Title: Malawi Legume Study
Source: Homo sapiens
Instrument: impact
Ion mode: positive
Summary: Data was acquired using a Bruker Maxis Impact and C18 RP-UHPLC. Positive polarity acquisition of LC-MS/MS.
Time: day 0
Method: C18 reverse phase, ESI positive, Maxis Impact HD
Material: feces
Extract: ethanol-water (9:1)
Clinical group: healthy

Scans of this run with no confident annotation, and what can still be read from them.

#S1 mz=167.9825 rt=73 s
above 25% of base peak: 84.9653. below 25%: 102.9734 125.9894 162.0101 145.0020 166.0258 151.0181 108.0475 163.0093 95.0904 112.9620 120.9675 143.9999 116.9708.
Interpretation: Reads as inorganic or metal-containing ion. This scan alone may not settle the call.

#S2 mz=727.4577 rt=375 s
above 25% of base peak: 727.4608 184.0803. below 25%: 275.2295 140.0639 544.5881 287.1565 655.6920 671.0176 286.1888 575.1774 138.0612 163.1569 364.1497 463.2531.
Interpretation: No annotation.

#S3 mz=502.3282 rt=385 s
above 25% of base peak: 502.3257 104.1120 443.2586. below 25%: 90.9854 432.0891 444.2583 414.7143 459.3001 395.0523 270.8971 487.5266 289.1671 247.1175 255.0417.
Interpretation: Best ion formula, uncertain: C24H50NNaO6P+.

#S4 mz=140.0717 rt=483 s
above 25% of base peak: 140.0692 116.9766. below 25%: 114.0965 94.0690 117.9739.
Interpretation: Best ion formula, uncertain: C7H10NO2+.
